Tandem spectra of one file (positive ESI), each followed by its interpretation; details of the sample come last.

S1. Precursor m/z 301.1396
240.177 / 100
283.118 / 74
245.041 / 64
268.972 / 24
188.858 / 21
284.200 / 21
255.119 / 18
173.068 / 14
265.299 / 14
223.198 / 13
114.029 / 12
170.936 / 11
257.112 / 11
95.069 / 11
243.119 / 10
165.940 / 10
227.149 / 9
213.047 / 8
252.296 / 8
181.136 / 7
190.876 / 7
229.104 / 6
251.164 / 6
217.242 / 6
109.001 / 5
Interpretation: Tentative composition C16H22NaO4+. This scan alone may not settle the call. RT 23.8 min.

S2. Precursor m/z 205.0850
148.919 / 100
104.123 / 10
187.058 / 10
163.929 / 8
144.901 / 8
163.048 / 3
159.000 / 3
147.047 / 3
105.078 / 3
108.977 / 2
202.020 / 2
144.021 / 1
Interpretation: Tentative composition C12H13O3+. This scan alone may not settle the call. Much of the strong signal is not assigned to this ion. RT 24.6 min.

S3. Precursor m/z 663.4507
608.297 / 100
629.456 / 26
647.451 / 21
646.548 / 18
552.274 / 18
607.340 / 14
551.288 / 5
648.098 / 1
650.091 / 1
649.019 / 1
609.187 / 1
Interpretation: Composition C42H64O4P+; not identified further. This scan alone may not settle the call. Much of the strong signal is not assigned to this ion. RT 24.8 min.

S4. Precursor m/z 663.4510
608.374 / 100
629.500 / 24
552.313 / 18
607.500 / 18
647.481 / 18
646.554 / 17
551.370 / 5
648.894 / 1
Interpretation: Composition C42H64O4P+; not identified further. This scan alone may not settle the call. Much of the strong signal is not assigned to this ion. RT 24.0 min.

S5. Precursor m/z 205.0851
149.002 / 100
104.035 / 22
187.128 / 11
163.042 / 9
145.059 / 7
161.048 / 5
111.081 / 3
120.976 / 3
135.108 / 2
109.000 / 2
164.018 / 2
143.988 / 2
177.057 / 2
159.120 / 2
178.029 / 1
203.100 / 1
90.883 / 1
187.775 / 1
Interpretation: Composition C12H13O3+; not identified further. This scan alone may not settle the call. Much of the strong signal is not assigned to this ion. RT 24.0 min.

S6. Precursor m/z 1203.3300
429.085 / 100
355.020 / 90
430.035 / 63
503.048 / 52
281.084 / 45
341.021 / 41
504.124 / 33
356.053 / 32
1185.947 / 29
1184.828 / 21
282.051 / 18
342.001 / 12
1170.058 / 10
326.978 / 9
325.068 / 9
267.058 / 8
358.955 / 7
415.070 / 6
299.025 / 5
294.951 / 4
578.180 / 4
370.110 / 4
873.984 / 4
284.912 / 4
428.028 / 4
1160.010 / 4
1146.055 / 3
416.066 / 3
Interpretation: Likely siloxane background ion. This scan alone may not settle the call. Estimated probability 0.93. RT 25.8 min.

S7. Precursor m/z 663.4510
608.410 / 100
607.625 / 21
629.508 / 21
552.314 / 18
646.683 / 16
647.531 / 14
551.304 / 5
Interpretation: [M+H]+ of C42H63O4P, probably Tris(2,4-di-tert-butylphenyl)phosphate, CC(C)(C)c1ccc(OP(=O)(Oc2ccc(C(C)(C)C)cc2C(C)(C)C)Oc2ccc(C(C)(C)C)cc2C(C)(C)C)c(C(C)(C)C)c1. Likely class: Organic phosphoric acids and derivatives. This scan alone may not settle the call. Estimated probability 0.77. RT 23.5 min.
Chance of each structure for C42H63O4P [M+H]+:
Tris(2,4-di-tert-butylphenyl)phosphate, CC(C)(C)c1ccc(OP(=O)(Oc2ccc(C(C)(C)C)cc2C(C)(C)C)Oc2ccc(C(C)(C)C)cc2C(C)(C)C)c(C(C)(C)C)c1, p=0.77
something else, p=0.23

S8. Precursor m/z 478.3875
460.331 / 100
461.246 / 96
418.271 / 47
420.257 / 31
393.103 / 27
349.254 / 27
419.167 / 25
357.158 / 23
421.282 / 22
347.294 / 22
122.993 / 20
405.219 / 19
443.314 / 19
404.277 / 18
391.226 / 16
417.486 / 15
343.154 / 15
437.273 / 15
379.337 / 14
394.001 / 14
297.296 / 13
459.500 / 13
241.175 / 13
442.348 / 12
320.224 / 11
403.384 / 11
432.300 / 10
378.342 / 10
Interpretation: Tentative composition C29H52NO4+. This scan alone may not settle the call. Much of the strong signal is not assigned to this ion. RT 24.8 min.

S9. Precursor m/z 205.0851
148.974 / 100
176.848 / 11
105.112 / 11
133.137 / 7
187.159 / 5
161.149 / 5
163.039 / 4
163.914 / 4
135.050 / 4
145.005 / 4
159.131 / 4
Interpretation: Tentative composition C12H13O3+. This scan alone may not settle the call. Much of the strong signal is not assigned to this ion. RT 26.0 min.

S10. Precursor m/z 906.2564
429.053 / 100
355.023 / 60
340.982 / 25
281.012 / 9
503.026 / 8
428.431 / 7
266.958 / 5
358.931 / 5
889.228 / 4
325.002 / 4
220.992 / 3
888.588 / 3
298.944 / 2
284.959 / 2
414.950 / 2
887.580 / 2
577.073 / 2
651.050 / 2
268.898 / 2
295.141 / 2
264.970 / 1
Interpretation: Likely siloxane background ion. This scan alone may not settle the call. Estimated probability 0.93. RT 24.0 min.

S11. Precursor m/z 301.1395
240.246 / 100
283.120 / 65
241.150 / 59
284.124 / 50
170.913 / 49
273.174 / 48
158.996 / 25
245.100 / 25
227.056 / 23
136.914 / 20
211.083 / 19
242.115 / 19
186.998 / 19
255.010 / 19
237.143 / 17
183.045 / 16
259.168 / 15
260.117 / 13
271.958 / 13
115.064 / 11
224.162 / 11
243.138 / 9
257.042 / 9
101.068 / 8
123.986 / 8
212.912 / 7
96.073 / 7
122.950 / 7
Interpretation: Composition C16H22NaO4+; not identified further. Another ion of the same compound would help confirm this. RT 24.4 min.

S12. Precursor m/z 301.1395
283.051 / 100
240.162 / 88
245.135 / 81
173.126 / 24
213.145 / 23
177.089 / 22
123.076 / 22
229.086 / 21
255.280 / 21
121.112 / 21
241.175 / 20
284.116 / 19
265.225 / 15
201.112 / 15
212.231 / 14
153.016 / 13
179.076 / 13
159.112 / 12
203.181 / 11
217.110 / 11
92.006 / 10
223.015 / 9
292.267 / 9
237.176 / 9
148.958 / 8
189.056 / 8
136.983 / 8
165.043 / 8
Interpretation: Composition C16H22NaO4+; not identified further. Another ion of the same compound would help confirm this. RT 25.1 min.

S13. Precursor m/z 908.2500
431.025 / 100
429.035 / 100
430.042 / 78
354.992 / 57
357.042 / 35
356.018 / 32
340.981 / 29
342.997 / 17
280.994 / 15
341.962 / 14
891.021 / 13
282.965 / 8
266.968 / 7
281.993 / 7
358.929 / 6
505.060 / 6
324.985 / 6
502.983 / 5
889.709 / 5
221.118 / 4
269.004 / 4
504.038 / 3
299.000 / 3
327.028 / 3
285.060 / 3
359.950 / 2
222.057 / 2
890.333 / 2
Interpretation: Likely siloxane background ion. This scan alone may not settle the call. Estimated probability 0.85. RT 24.0 min.

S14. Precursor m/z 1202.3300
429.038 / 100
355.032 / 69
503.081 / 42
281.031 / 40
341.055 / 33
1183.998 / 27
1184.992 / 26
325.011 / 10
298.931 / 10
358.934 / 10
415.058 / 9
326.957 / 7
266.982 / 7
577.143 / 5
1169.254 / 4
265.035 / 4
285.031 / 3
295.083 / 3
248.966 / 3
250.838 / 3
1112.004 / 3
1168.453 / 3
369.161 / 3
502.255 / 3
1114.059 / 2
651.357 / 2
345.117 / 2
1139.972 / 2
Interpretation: Likely siloxane background ion. This scan alone may not settle the call. Estimated probability 0.93. RT 25.8 min.

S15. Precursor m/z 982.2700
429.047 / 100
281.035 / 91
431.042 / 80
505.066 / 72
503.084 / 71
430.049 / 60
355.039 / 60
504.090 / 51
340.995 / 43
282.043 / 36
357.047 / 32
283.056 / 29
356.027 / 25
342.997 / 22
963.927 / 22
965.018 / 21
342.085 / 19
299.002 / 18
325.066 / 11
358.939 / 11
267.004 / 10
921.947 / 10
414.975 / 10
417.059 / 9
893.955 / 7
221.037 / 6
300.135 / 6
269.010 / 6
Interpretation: Likely siloxane background ion. This scan alone may not settle the call. Estimated probability 0.92. RT 24.5 min.

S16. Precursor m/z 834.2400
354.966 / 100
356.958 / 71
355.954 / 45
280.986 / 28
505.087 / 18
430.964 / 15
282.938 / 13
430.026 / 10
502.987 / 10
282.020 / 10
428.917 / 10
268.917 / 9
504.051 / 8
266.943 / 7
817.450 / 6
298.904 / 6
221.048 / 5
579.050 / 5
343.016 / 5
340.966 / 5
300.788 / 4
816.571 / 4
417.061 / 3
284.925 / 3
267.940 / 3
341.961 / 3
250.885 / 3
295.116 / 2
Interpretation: Likely siloxane background ion. This scan alone may not settle the call. Estimated probability 0.93. RT 23.4 min.

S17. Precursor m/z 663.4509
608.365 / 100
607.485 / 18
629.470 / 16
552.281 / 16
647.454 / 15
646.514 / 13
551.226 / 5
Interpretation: Composition C42H64O4P+; not identified further. This scan alone may not settle the call. Much of the strong signal is not assigned to this ion. RT 25.2 min.

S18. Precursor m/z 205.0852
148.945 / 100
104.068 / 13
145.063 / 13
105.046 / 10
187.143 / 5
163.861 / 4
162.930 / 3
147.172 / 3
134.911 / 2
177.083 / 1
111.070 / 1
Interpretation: Composition C12H13O3+; not identified further. This scan alone may not settle the call. Much of the strong signal is not assigned to this ion. RT 23.6 min.

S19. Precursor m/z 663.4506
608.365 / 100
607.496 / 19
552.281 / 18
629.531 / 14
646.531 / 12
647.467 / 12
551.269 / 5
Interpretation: Composition C42H64O4P+; not identified further. This scan alone may not settle the call. Much of the strong signal is not assigned to this ion. RT 26.0 min.

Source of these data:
MS platform: LTQ Velos ETD
Run type: blank
Method: lipidomics LC-MS/MS positive mode
Study: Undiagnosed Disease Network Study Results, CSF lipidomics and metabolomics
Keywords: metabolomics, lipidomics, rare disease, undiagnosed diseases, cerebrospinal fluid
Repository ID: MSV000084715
